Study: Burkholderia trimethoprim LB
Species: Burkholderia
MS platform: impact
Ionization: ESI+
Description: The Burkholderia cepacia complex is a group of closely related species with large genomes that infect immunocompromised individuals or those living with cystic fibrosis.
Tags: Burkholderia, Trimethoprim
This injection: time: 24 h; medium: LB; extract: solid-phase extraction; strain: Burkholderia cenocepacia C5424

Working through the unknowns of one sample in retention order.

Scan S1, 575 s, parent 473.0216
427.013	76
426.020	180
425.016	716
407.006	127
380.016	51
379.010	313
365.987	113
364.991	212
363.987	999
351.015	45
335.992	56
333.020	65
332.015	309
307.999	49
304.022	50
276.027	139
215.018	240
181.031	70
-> Reads as iron adduct ion (FeC14H20NO12Na+). Estimated probability 0.61.

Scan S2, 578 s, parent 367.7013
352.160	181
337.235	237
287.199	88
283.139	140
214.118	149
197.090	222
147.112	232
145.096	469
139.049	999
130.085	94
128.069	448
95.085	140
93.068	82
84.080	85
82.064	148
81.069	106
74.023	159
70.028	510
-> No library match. Formula: undetermined. Low-mass fragments fit 95.085 C7H11+, 84.080 C5H10N+, 82.064 C5H8N+, 81.069 C6H9+, 74.023 C2H4NO2+, 70.028 C3H4NO+.

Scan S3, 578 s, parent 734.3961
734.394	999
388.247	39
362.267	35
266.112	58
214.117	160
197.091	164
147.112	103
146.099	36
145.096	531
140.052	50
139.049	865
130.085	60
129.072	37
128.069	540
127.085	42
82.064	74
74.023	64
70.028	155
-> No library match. Formula: undetermined. Low-mass fragments fit 145.096 C6H13N2O2+, 139.049 C6H7N2O2+, 82.064 C5H8N+, 74.023 C2H4NO2+, 70.028 C3H4NO+.

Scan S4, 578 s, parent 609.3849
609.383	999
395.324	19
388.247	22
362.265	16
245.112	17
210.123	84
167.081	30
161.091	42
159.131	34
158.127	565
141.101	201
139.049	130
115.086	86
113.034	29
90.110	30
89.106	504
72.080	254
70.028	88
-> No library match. Formula: undetermined. Low-mass fragments fit 139.049 C6H7N2O2+, 115.086 C5H11N2O+, 89.106 C4H13N2+, 72.080 C4H10N+, 70.028 C3H4NO+.

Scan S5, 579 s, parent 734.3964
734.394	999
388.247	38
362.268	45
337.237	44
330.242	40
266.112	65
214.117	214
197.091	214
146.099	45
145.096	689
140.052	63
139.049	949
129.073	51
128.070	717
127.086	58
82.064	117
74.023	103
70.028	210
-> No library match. Formula: undetermined. Low-mass fragments fit 82.064 C5H8N+, 74.023 C2H4NO2+, 70.028 C3H4NO+.

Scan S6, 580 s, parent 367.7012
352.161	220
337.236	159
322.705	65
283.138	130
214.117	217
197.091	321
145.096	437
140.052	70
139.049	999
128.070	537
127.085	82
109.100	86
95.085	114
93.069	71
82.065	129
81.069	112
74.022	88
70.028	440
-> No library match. Formula: undetermined. Low-mass fragments fit 145.096 C6H13N2O2+, 139.049 C6H7N2O2+, 109.100 C8H13+, 95.085 C7H11+, 93.069 C7H9+, 82.065 C5H8N+, 81.069 C6H9+, 74.022 C2H4NO2+, 70.028 C3H4NO+.

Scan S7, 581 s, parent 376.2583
376.258	999	precursor
303.188	22
302.184	133	C17H24N3O2+ (C4H10O lost)
293.186	56
292.200	149	C16H26N3O2+ (*Nc1cc(NC(=O)C(C)(C)C)cc(NC(=O)C(C)(C)C)c1)
276.178	19
275.173	84	C16H23N2O2+ (*c1cc(NC(=O)C(C)(C)C)cc(NC(=O)C(C)(C)C)c1)
219.113	20	C12H15N2O2+
218.126	52	C12H16N3O+
209.127	125	C11H17N2O2+
208.144	53	C11H18N3O+
191.117	20	C11H15N2O+
126.055	22	C6H8NO2+
125.070	27	C6H9N2O+
-> [M+H]+ of C21H33N3O3, probably CC(C)(C)C(=O)Nc1cc(NC(=O)C(C)(C)C)cc(NC(=O)C(C)(C)C)c1. Likely class: Benzene and substituted derivatives. Estimated probability 0.71.
Chance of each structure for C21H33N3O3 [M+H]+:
- CC(C)(C)C(=O)Nc1cc(NC(=O)C(C)(C)C)cc(NC(=O)C(C)(C)C)c1: 71%
- not listed: 29%

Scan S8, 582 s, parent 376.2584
376.258	999	precursor
303.188	22
302.184	116	C17H24N3O2+ (C4H10O lost)
293.189	62
292.201	144	C16H26N3O2+ (*Nc1cc(NC(=O)C(C)(C)C)cc(NC(=O)C(C)(C)C)c1)
275.175	64	C16H23N2O2+ (*c1cc(NC(=O)C(C)(C)C)cc(NC(=O)C(C)(C)C)c1)
218.128	65	C12H16N3O+
209.126	117	C11H17N2O2+
208.145	40
126.053	22	C6H8NO2+
125.069	40	C6H9N2O+
-> [M+H]+ of C21H33N3O3, probably CC(C)(C)C(=O)Nc1cc(NC(=O)C(C)(C)C)cc(NC(=O)C(C)(C)C)c1. Likely class: Benzene and substituted derivatives. Estimated probability 0.71.
Chance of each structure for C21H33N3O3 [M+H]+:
- CC(C)(C)C(=O)Nc1cc(NC(=O)C(C)(C)C)cc(NC(=O)C(C)(C)C)c1: 71%
- not listed: 29%

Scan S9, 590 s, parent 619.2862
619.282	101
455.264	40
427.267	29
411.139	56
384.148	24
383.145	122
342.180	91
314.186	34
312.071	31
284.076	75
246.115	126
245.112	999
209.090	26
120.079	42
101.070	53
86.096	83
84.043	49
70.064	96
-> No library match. Formula: undetermined. Low-mass fragments fit 101.070 C4H9N2O+, 86.096 C5H12N+, 70.064 C4H8N+.

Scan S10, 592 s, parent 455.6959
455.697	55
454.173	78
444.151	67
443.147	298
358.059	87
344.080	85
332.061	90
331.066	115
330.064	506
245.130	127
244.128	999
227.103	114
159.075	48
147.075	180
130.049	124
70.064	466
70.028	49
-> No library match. Formula: undetermined. Low-mass fragments fit 130.049 C5H8NO3+, 70.064 C4H8N+. Often a marker: 70.064 (proline immonium); isomers are possible.

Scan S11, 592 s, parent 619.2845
619.283	91	precursor
455.261	28
427.268	24
411.139	66
383.144	99
342.179	82
314.184	36
312.070	47	C14H10N5O4+
284.076	73
246.115	117
245.112	999
229.153	22
148.059	20
120.079	55	C8H10N+
101.070	57	C4H9N2O+
86.096	60	C5H12N+
84.043	35
70.064	113	C4H8N+
-> Best ion formula, uncertain: C29H43N6O7S+. This spectrum alone may not be enough to confirm it. Estimated probability 0.53.
Chance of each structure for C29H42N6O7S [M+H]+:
- CSCCC(N)C(=O)NC(Cc1ccccc1)C(=O)N1CCCC1C(=O)N1CCCC1C(=O)NC(CCC(N)=O)C(=O)O (in silico): 10%
- not listed: 90%

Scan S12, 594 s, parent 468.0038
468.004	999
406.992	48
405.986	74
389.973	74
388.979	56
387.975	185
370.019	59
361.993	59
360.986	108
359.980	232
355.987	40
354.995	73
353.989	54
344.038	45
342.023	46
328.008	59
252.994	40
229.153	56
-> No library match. Tentative formulas, best first: C18H14NO10S2+ (95% of fragment height). Assuming C18H14NO10S2+: fragments: 361.993 C15H8NO8S+, 355.987 C13H10NO7S2+.

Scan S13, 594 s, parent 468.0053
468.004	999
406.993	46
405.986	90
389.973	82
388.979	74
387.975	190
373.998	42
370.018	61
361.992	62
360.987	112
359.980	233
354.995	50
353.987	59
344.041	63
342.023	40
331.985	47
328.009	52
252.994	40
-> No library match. Formula: undetermined.

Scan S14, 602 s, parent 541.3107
541.309	140	precursor
453.266	195
452.262	720	C24H38NO7+ (C3H7NO2 lost)
388.245	56	C23H34NO4+
348.251	61	C21H34NO3+
337.236	78	C20H33O4+
330.239	44	C21H32NO2+
284.073	50	C12H14NO7+
160.079	65
159.075	999	C6H11N2O3+
141.064	274	C6H9N2O2+
109.100	46	C8H13+
95.085	59	C7H11+
90.054	181	C3H8NO2+
88.038	39
84.044	48	C4H6NO+
81.069	55	C6H9+
70.028	565	C3H4NO+
-> Best ion formula, uncertain: C27H45N2O9+. Estimated probability 0.68.

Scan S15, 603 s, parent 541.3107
541.310	159	precursor
453.266	162
452.262	683	C24H38NO7+ (C3H7NO2 lost)
406.255	37
362.267	58	C22H36NO3+
348.250	37
337.236	72	C20H33O4+
330.243	37
287.198	38
160.078	59
159.075	999	C6H11N2O3+
142.068	35
141.065	300	C6H9N2O2+
95.084	65	C7H11+
90.054	242	C3H8NO2+
84.043	50	C4H6NO+
81.069	42	C6H9+
70.028	863	C3H4NO+
-> Best ion formula, uncertain: C27H45N2O9+. Estimated probability 0.68.

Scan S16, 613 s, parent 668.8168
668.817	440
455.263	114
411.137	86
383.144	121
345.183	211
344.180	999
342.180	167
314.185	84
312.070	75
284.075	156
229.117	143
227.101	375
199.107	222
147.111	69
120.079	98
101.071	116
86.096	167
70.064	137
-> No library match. Formula: undetermined. Low-mass fragments fit 147.111 C6H15N2O2+, 101.071 C4H9N2O+, 86.096 C5H12N+, 70.064 C4H8N+. Often a marker: 86.096 (leucine or isoleucine immonium); isomers are possible.

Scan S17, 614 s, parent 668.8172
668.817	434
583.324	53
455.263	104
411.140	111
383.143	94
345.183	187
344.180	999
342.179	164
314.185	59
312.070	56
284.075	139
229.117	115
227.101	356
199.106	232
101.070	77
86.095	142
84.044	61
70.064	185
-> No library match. Formula: undetermined. Low-mass fragments fit 101.070 C4H9N2O+, 86.095 C5H12N+, 84.044 C4H6NO+, 70.064 C4H8N+. Often a marker: 70.064 (proline immonium); isomers are possible.

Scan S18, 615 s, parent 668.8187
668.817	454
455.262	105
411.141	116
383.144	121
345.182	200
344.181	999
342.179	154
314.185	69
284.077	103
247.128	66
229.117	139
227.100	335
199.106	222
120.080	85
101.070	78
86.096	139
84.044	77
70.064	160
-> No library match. Formula: undetermined. Low-mass fragments fit 120.080 C8H10N+, 101.070 C4H9N2O+, 86.096 C5H12N+, 84.044 C4H6NO+, 70.064 C4H8N+. Often a marker: 70.064 (proline immonium); isomers are possible.

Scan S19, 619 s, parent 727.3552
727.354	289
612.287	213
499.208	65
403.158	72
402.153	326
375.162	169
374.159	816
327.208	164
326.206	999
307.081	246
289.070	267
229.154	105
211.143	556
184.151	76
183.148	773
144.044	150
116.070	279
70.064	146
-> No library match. Formula: undetermined. Low-mass fragments fit 116.070 C5H10NO2+, 70.064 C4H8N+.

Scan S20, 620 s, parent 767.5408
386.279	32
385.275	204
384.272	999	C21H38NO5+
367.265	123
366.262	593	C21H36NO4+
349.255	42
348.252	203	C21H34NO3+
324.251	33
306.242	36
278.218	54
277.215	251	C18H29O2+
135.115	34
121.100	24
90.054	145	C3H8NO2+
-> Best ion formula, uncertain: C42H75N2O10+. Estimated probability 0.71.

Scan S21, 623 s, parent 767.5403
386.280	25
385.276	204
384.272	999	C21H38NO5+
367.266	143
366.262	618	C21H36NO4+
349.255	35
348.252	201	C21H34NO3+
324.252	31
306.241	30
278.218	43
277.215	274	C18H29O2+
259.206	28
135.115	25
121.100	32
90.054	155	C3H8NO2+
-> Best ion formula, uncertain: C42H75N2O10+. Estimated probability 0.71.

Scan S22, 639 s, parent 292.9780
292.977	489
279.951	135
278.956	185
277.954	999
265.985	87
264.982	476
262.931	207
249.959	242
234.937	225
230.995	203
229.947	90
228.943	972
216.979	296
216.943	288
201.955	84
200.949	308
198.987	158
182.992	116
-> Reads as inorganic or metal-containing ion. Estimated probability 0.80.

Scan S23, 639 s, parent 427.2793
427.277	50	precursor
409.267	153	C22H37N2O5+ (H2O lost)
339.233	83
338.230	464	C19H32NO4+ (C3H7NO2 lost)
320.221	120	C19H30NO3+
160.079	53
159.075	999	C6H11N2O3+
141.065	255	C6H9N2O2+
124.039	63	C6H6NO2+
90.054	400	C3H8NO2+
70.028	625	C3H4NO+
-> C22H39N2O6+; most likely C22H38N2O6 as [M+H]+. No structure assigned. Likely class: Carboxylic acids and derivatives. Estimated probability 0.86.

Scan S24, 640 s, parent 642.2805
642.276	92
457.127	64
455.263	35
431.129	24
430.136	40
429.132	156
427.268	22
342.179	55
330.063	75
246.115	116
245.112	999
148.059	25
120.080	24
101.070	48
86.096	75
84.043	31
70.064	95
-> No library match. Formula: undetermined. Low-mass fragments fit 86.096 C5H12N+, 70.064 C4H8N+.

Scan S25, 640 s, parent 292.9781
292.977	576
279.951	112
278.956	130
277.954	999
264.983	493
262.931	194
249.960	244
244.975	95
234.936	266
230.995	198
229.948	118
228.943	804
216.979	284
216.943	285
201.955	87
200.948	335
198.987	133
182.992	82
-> Reads as inorganic or metal-containing ion. Estimated probability 0.80.
